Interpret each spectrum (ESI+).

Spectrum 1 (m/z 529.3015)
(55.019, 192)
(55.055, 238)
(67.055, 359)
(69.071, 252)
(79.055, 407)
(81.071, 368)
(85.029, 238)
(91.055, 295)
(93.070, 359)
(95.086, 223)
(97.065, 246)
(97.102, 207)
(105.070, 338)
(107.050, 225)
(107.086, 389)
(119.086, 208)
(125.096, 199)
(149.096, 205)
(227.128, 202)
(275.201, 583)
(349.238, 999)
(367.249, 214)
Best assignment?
Likely formula C27H44O10 ([M+H]+, ion C27H45O10+). Class: Fatty Acyls. Energy setting: 27.5.
Peak assignments: 55.019 C3H3O+ | 55.055 C4H7+ | 67.055 C5H7+ | 69.071 C5H9+ | 79.055 C6H7+ | 81.071 C6H9+ | 85.029 C4H5O2+ | 91.055 C7H7+ | 93.070 C7H9+ | 95.086 C7H11+ | 97.065 C6H9O+ | 97.102 C7H13+ | 105.070 C8H9+ | 107.050 C7H7O+ | 107.086 C8H11+ | 119.086 C9H11+ | 125.096 C8H13O+ | 149.096 C10H13O+ | 227.128 C12H19O4+ | 275.201 C18H27O2+ | 349.238 C21H33O4+ | 367.249 C21H35O5+

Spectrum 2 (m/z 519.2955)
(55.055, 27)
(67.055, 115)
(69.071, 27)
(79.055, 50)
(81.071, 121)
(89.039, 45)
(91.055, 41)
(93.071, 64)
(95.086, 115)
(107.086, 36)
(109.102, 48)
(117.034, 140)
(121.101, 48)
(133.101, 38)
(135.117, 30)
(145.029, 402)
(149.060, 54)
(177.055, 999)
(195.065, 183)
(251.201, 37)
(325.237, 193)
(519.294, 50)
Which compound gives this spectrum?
Best ion formula, uncertain: C29H43O8+. Energy setting: 27.5.
Peak assignments: 67.055 C5H7+ | 79.055 C6H7+ | 81.071 C6H9+ | 89.039 C7H5+ | 91.055 C7H7+ | 93.071 C7H9+ | 95.086 C7H11+ | 109.102 C8H13+ | 117.034 C8H5O+ | 121.101 C9H13+ | 145.029 C9H5O2+ | 149.060 C9H9O2+ | 177.055 C10H9O3+ | 195.065 C10H11O4+ | 325.237 C19H33O4+ | 519.294 C29H43O8+ precursor

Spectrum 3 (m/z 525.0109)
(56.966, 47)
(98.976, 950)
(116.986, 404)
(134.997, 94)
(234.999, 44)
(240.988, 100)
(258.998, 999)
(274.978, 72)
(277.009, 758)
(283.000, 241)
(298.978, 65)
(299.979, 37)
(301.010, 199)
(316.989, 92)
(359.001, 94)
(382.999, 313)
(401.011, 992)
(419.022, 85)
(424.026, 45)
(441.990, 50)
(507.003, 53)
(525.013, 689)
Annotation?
No confident match or formula. Energy setting: 27.5.

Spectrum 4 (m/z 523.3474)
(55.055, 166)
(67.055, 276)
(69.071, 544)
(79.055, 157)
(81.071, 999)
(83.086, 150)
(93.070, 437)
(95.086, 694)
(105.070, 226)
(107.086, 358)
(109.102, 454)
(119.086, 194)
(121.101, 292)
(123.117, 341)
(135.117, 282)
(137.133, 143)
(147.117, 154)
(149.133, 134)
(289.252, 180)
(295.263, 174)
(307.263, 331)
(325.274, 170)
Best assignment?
By mass alone: 149.133 C11H17+, 147.117 C11H15+, 137.133 C10H17+, 135.117 C10H15+, 123.117 C9H15+, 121.101 C9H13+, 119.086 C9H11+, 109.102 C8H13+, 107.086 C8H11+, 105.070 C8H9+, 95.086 C7H11+, 93.070 C7H9+, 83.086 C6H11+, 81.071 C6H9+, 79.055 C6H7+. Energy setting: 27.5.

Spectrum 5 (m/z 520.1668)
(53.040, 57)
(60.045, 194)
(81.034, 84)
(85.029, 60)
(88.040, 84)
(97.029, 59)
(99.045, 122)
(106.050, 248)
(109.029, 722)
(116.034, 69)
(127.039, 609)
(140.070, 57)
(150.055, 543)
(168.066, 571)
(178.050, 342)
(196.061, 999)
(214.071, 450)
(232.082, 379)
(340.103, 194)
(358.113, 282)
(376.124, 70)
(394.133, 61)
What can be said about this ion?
Likely formula C21H29NO14 ([M+H]+, ion C21H30NO14+). Energy setting: 27.5.
Candidates for C21H29NO14 [M+H]+, with the chance of each: Cc1occc(=O)c1OC1OC(COC(=O)CC(C)(O)CC(=O)NC(CO)C(=O)O)C(O)C(O)C1O (in silico): 19% | not listed: 81%
Peak assignments: 53.040 C4H5+ | 60.045 C2H6NO+ | 81.034 C5H5O+ | 85.029 C4H5O2+ | 88.040 C3H6NO2+ | 97.029 C5H5O2+ | 99.045 C5H7O2+ | 106.050 C3H8NO3+ | 109.029 C6H5O2+ | 116.034 C4H6NO3+ | 127.039 C6H7O3+ | 140.070 C7H10NO2+ | 150.055 C8H8NO2+ | 168.066 C8H10NO3+ | 178.050 C9H8NO3+ | 196.061 C9H10NO4+ | 214.071 C9H12NO5+ | 232.082 C9H14NO6+ | 340.103 C15H18NO8+ | 358.113 C15H20NO9+ | 376.124 C15H22NO10+

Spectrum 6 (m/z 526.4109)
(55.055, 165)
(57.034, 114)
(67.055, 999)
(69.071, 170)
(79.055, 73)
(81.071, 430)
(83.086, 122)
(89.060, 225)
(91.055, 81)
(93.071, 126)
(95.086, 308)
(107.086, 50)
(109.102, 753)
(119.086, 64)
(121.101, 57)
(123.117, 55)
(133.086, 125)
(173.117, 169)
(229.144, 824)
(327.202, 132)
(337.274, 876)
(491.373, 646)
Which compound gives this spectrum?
Best ion formula, uncertain: C30H56NO6+. Energy setting: 27.5.
Peak assignments: 55.055 C4H7+ | 57.034 C3H5O+ | 67.055 C5H7+ | 69.071 C5H9+ | 79.055 C6H7+ | 81.071 C6H9+ | 83.086 C6H11+ | 91.055 C7H7+ | 93.071 C7H9+ | 95.086 C7H11+ | 107.086 C8H11+ | 109.102 C8H13+ | 119.086 C9H11+ | 121.101 C9H13+ | 123.117 C9H15+ | 173.117 C9H17O3+ | 229.144 C12H21O4+ | 337.274 C21H37O3+ | 491.373 C30H51O5+ (H2O + NH3 lost)

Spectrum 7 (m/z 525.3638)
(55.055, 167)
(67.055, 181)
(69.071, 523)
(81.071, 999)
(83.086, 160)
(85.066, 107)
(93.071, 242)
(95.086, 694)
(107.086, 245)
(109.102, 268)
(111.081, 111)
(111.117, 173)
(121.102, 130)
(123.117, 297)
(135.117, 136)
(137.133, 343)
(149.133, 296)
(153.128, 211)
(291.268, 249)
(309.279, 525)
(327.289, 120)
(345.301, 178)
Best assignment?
Losses from the precursor: C6H12O6 to 345.301. By mass alone: 153.128 C10H17O+, 149.133 C11H17+, 137.133 C10H17+, 135.117 C10H15+, 123.117 C9H15+, 121.102 C9H13+, 111.117 C8H15+, 111.081 C7H11O+, 109.102 C8H13+, 107.086 C8H11+, 95.086 C7H11+, 93.071 C7H9+, 85.066 C5H9O+, 83.086 C6H11+. Energy setting: 27.5.

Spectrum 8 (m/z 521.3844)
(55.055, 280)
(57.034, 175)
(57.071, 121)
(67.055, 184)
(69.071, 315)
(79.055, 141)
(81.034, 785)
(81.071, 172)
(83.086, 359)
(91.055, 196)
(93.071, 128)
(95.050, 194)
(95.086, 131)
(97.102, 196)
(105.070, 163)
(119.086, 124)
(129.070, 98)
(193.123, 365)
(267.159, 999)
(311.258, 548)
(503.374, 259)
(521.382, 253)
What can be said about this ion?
Likely formula C31H52O6 ([M+H]+, ion C31H53O6+). Energy setting: 27.5.
Peak assignments: 55.055 C4H7+ | 57.034 C3H5O+ | 57.071 C4H9+ | 67.055 C5H7+ | 69.071 C5H9+ | 79.055 C6H7+ | 81.034 C5H5O+ | 81.071 C6H9+ | 83.086 C6H11+ | 91.055 C7H7+ | 93.071 C7H9+ | 95.050 C6H7O+ | 95.086 C7H11+ | 97.102 C7H13+ | 105.070 C8H9+ | 119.086 C9H11+ | 129.070 C10H9+ | 193.123 C12H17O2+ | 267.159 C15H23O4+ | 311.258 C19H35O3+ | 503.374 C31H51O5+ (H2O lost) | 521.382 C31H53O6+ precursor

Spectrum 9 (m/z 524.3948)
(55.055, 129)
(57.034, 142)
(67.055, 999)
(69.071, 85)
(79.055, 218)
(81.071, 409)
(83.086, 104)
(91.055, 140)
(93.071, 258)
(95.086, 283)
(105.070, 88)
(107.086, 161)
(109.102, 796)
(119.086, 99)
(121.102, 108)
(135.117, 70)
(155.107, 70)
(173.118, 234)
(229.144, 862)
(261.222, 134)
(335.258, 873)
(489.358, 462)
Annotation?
Best ion formula, uncertain: C30H54NO6+. Energy setting: 27.5.
Peak assignments: 55.055 C4H7+ | 57.034 C3H5O+ | 67.055 C5H7+ | 69.071 C5H9+ | 79.055 C6H7+ | 81.071 C6H9+ | 83.086 C6H11+ | 91.055 C7H7+ | 93.071 C7H9+ | 95.086 C7H11+ | 105.070 C8H9+ | 107.086 C8H11+ | 109.102 C8H13+ | 119.086 C9H11+ | 121.102 C9H13+ | 135.117 C10H15+ | 155.107 C9H15O2+ | 173.118 C9H17O3+ | 229.144 C12H21O4+ | 261.222 C18H29O+ | 335.258 C21H35O3+ | 489.358 C30H49O5+ (H2O + NH3 lost)

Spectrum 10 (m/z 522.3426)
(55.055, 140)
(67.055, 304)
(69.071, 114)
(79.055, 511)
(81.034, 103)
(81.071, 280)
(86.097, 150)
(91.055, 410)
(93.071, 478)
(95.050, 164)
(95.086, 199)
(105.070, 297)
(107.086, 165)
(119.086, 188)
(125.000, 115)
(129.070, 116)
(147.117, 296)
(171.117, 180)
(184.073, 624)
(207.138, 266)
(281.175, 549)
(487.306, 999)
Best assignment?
Formula candidates: C29H48NO7+ (77% of fragment height). If C29H48NO7+: fragment formulas: 487.306 C29H43O6+, 281.175 C16H25O4+, 207.138 C13H19O2+, 171.117 C13H15+, 147.117 C11H15+, 129.070 C10H9+, 119.086 C9H11+, 107.086 C8H11+, 105.070 C8H9+, 95.086 C7H11+, 95.050 C6H7O+, 93.071 C7H9+, 91.055 C7H7+, 86.097 C5H12N+, 81.071 C6H9+, 81.034 C5H5O+, 79.055 C6H7+, 69.071 C5H9+, 67.055 C5H7+, 55.055 C4H7+. Losses from the precursor: H2O + NH3 to 487.306. Energy setting: 27.5.

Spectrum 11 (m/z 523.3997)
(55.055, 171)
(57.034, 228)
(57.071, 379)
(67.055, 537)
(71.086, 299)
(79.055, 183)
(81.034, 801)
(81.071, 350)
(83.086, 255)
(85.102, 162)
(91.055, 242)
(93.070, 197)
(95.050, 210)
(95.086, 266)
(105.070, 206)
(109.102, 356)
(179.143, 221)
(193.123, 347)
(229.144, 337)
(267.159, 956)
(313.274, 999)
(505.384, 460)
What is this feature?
Likely formula C31H54O6 ([M+H]+, ion C31H55O6+). Energy setting: 27.5.
Peak assignments: 55.055 C4H7+ | 57.034 C3H5O+ | 57.071 C4H9+ | 67.055 C5H7+ | 71.086 C5H11+ | 79.055 C6H7+ | 81.034 C5H5O+ | 81.071 C6H9+ | 83.086 C6H11+ | 85.102 C6H13+ | 91.055 C7H7+ | 93.070 C7H9+ | 95.050 C6H7O+ | 95.086 C7H11+ | 105.070 C8H9+ | 109.102 C8H13+ | 179.143 C12H19O+ | 193.123 C12H17O2+ | 229.144 C12H21O4+ | 267.159 C15H23O4+ | 313.274 C19H37O3+

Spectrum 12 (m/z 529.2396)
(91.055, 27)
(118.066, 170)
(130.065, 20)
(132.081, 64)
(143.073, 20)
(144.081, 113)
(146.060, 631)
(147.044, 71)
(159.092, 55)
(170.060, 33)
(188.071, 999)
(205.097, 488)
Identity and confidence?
Formula candidates: C24H37N2O11+ (94% of fragment height). If C24H37N2O11+: fragments: 205.097 C11H13N2O2+, 188.071 C11H10NO2+, 159.092 C10H11N2+, 147.044 C9H7O2+, 146.060 C9H8NO+, 144.081 C10H10N+, 132.081 C9H10N+, 118.066 C8H8N+. Energy setting: 27.5.

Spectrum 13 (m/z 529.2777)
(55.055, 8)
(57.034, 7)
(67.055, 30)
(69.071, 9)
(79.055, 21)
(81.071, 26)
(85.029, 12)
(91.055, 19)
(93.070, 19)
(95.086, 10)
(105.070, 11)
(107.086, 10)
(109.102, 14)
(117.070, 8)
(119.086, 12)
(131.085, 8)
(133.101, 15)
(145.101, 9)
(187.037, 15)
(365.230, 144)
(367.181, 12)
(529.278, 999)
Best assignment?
Best ion formula, uncertain: C28H42NaO8+. Energy setting: 27.5.
Peak assignments: 55.055 C4H7+ | 57.034 C3H5O+ | 67.055 C5H7+ | 69.071 C5H9+ | 79.055 C6H7+ | 81.071 C6H9+ | 85.029 C4H5O2+ | 91.055 C7H7+ | 93.070 C7H9+ | 95.086 C7H11+ | 105.070 C8H9+ | 107.086 C8H11+ | 109.102 C8H13+ | 117.070 C9H9+ | 119.086 C9H11+ | 131.085 C10H11+ | 133.101 C10H13+ | 145.101 C11H13+ | 187.037 C9H8NaO3+ | 365.230 C19H34NaO5+ | 529.278 C28H42NaO8+ precursor

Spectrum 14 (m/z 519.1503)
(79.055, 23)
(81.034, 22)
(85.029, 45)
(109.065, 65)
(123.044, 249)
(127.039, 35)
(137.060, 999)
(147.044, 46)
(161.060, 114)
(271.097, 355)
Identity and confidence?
Tentatively 6'-Malonyl-3-Glu Medicarpin (NMR), COc1ccc2c(c1)OC1c3ccc(OC4OC(COC(=O)CC(=O)O)C(O)C(O)C4O)cc3OCC21 or a related isomer (C25H26O12, [M+H]+). Class: Isoflavonoids. Energy setting: 27.5.
Candidates for C25H26O12 [M+H]+, with the chance of each: 6'-Malonyl-3-Glu Medicarpin (NMR), COc1ccc2c(c1)OC1c3ccc(OC4OC(COC(=O)CC(=O)O)C(O)C(O)C4O)cc3OCC21: 60% | COc1ccc2c(c1)OCC1c3ccc(OC4OC(COC(=O)CC(=O)O)C(O)C(O)C4O)cc3OC21 (in silico): 6% | not listed: 34%
Peak assignments: 85.029 C4H5O2+ | 109.065 C7H9O+ | 123.044 C7H7O2+ | 137.060 C8H9O2+ | 147.044 C9H7O2+ | 161.060 C10H9O2+ | 271.097 C16H15O4+

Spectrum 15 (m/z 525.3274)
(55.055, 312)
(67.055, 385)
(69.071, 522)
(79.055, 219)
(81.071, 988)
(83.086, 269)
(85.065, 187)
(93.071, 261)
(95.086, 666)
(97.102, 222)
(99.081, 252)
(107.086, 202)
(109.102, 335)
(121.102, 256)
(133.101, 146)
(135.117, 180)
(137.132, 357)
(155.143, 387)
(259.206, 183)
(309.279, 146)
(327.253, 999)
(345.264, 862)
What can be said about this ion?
Losses from the precursor: C6H12O6 to 345.264. By mass alone: 155.143 C10H19O+, 137.132 C10H17+, 135.117 C10H15+, 133.101 C10H13+, 121.102 C9H13+, 109.102 C8H13+, 107.086 C8H11+, 99.081 C6H11O+, 97.102 C7H13+, 95.086 C7H11+, 93.071 C7H9+, 85.065 C5H9O+, 83.086 C6H11+. Energy setting: 27.5.

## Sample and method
Species named by the depositors: Robinia pseudoacacia
Mass spectrometer: Q Exactive
Project: Reference metabolome of Robinia pseudoacacia, several tissues, redundant spectra removed
